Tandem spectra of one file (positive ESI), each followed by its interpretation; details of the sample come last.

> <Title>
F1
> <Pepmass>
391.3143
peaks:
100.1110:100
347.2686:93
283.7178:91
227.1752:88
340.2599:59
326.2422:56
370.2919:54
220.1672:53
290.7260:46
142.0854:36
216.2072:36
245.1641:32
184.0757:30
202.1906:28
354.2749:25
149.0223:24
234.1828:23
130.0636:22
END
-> Fragments with one fitting formula: 100.1110 C6H14N+. No formula scored well. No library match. RT 6.3 min.

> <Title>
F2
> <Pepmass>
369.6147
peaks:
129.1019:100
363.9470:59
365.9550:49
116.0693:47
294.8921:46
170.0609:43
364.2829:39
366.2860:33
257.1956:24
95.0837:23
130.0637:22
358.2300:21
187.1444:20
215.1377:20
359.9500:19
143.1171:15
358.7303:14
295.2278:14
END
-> Fragments with one fitting formula: 116.0693 C5H10NO2+. No formula scored well. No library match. RT 6.1 min.

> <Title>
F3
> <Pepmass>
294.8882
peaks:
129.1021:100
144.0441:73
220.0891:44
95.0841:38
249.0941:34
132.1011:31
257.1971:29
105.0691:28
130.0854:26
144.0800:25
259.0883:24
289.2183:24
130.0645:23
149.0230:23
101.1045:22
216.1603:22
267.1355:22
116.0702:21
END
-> No formula scored well. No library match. RT 6.3 min.

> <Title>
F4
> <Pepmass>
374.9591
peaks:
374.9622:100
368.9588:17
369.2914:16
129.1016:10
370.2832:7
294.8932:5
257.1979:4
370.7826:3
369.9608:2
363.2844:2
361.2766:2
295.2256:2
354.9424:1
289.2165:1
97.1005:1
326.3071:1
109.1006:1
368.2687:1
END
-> Fragments with one fitting formula: 97.1005 C7H13+. No formula scored well. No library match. RT 6.6 min.

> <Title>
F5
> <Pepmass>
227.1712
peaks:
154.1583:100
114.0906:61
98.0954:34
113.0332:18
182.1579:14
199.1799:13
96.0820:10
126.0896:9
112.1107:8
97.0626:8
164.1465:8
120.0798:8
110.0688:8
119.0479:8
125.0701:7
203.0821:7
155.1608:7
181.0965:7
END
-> Ion formula C12H23N2O2+; adduct and structure open. This scan alone may not settle the call. RT 5.8 min.

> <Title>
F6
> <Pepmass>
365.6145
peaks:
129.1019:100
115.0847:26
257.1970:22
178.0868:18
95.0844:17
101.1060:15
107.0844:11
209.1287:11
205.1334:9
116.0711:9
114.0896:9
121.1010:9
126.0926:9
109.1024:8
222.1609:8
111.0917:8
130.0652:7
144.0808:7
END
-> Fragments with one fitting formula: 121.1010 C9H13+, 116.0711 C5H10NO2+, 115.0847 C5H11N2O+, 111.0917 C6H11N2+, 109.1024 C8H13+, 101.1060 C5H13N2+. No formula scored well. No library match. RT 6.4 min.

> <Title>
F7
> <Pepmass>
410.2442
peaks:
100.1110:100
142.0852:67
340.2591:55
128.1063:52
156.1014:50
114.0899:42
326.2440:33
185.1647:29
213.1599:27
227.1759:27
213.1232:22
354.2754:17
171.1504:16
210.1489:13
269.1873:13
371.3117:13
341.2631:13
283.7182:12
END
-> Fragments with one fitting formula: 100.1110 C6H14N+. Formula candidates: C21H36N3O3S+ 0.11. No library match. RT 6.4 min.

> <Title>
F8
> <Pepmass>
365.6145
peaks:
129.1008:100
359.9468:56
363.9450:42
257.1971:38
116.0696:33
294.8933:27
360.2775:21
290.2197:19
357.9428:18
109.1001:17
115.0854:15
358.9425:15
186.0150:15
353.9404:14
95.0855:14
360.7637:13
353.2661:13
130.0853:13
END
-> Fragments with one fitting formula: 116.0696 C5H10NO2+, 115.0854 C5H11N2O+, 95.0855 C7H11+. No formula scored well. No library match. RT 6.1 min.

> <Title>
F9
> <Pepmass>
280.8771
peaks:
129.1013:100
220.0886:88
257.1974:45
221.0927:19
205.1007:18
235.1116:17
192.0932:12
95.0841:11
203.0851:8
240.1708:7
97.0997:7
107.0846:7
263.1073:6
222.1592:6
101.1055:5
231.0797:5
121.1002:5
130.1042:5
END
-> No formula scored well. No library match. RT 6.6 min.

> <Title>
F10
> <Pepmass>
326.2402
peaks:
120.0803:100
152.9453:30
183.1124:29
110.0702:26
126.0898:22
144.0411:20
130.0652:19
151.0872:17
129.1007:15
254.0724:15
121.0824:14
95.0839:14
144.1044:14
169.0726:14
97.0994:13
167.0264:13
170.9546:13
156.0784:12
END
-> Fragments with one fitting formula: 97.0994 C7H13+. No formula scored well. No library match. RT 5.9 min.

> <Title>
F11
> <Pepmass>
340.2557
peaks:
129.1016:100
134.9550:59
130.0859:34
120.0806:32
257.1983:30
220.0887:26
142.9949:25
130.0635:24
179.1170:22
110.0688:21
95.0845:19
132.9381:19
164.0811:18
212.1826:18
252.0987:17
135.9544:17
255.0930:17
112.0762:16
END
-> No formula scored well. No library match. RT 6.6 min.

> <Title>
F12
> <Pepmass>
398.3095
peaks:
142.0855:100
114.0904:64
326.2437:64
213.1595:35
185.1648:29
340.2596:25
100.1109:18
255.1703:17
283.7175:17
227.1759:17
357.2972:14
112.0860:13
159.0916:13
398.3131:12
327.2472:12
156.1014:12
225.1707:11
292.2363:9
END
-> Fragments with one fitting formula: 100.1109 C6H14N+. No formula scored well. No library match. RT 6.0 min.

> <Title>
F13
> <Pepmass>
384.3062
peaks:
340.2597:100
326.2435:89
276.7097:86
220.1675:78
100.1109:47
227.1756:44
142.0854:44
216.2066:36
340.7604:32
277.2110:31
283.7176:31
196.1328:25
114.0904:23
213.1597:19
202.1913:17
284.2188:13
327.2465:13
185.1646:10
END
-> Fragments with one fitting formula: 100.1109 C6H14N+. No formula scored well. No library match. RT 6.1 min.

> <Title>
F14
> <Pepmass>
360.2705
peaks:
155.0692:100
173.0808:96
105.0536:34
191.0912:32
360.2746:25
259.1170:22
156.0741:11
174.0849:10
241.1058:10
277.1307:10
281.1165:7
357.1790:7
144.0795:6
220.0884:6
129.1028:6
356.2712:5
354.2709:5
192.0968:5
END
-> Peaks explained: 191.0912 C8H15O5+, 173.0808 C8H13O4+, 155.0692 C8H11O3+, 144.0795 C10H10N+, 105.0536 C4H9O3+. Ion formula probably C19H38NO5+. RT 6.2 min.

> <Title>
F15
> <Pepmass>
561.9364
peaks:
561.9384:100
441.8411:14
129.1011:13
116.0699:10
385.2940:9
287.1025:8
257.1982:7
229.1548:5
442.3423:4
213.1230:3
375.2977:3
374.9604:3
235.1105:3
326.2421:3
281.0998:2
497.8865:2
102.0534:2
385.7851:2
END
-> Fragments with one fitting formula: 116.0699 C5H10NO2+, 102.0534 C4H8NO2+. No formula scored well. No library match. RT 6.6 min.

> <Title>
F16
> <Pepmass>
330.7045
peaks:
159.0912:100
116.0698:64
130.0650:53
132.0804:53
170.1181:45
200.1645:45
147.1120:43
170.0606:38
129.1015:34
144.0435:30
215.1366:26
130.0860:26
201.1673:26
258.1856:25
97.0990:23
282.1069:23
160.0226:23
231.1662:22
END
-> Fragments with one fitting formula: 116.0698 C5H10NO2+, 97.0990 C7H13+. No formula scored well. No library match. RT 5.9 min.

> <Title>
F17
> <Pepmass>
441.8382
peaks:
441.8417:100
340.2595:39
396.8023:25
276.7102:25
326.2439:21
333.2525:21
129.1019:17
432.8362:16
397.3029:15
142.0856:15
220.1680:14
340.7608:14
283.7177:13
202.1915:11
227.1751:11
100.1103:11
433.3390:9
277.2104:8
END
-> Fragments with one fitting formula: 100.1103 C6H14N+. No formula scored well. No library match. RT 6.6 min.

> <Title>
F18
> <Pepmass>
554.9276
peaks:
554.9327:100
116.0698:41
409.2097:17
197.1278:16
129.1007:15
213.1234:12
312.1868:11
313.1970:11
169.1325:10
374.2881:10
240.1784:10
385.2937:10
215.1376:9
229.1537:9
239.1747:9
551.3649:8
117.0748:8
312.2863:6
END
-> Fragments with one fitting formula: 116.0698 C5H10NO2+. No formula scored well. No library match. RT 6.3 min.

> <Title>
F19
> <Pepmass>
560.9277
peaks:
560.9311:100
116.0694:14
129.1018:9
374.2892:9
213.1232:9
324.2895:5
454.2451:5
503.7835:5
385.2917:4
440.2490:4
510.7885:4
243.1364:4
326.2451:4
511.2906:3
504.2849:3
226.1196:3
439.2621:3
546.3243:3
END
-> Fragments with one fitting formula: 116.0694 C5H10NO2+. No formula scored well. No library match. RT 6.1 min.

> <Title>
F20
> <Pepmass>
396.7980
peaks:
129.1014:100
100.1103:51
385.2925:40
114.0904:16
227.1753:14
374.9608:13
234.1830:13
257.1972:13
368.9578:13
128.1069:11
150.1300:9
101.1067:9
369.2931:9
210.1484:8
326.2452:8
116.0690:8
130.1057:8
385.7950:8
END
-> Fragments with one fitting formula: 116.0690 C5H10NO2+, 101.1067 C5H13N2+, 100.1103 C6H14N+. No formula scored well. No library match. RT 6.5 min.

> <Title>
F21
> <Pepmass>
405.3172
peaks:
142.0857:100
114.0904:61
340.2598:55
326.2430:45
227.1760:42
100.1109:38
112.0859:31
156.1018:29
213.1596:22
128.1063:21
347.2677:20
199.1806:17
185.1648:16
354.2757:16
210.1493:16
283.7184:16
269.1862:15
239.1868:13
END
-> Fragments with one fitting formula: 100.1109 C6H14N+. No formula scored well. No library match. RT 6.3 min.

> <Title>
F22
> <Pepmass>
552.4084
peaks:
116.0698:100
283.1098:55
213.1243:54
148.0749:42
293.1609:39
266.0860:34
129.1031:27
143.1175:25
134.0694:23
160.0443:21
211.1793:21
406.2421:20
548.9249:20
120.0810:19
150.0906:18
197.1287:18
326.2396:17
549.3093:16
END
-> Fragments with one fitting formula: 129.1031 C6H13N2O+, 116.0698 C5H10NO2+. No formula scored well. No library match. RT 5.9 min.

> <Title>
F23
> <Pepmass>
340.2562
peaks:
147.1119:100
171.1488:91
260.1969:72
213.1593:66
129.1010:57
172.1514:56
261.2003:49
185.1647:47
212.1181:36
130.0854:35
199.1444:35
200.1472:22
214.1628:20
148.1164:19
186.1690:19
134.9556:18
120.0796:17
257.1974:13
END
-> Formula candidates: C18H34N3O3+ 0.24. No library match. RT 6.1 min.

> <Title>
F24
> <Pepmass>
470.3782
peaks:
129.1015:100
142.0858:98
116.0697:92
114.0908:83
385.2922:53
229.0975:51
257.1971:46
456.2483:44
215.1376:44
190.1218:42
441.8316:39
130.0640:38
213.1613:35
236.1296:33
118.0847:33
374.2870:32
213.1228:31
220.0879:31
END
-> Fragments with one fitting formula: 118.0847 C5H12NO2+, 116.0697 C5H10NO2+. No formula scored well. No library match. RT 6.1 min.

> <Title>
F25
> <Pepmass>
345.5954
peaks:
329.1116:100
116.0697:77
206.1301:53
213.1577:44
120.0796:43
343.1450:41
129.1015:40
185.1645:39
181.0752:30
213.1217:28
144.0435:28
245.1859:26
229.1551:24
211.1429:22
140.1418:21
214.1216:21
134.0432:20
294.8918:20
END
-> Fragments with one fitting formula: 140.1418 C9H18N+, 116.0697 C5H10NO2+. No formula scored well. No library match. RT 6.2 min.

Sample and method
Organism or sample type: Photorhabdus or Xenorhabdus
Instrument: impact
Preparation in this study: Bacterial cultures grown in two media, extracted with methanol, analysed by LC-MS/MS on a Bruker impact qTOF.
Material: bacterial culture extract
Method: Bruker impact qTOF LC-MS/MS
Extract: methanol
Project: PhotoXeno Thai screen
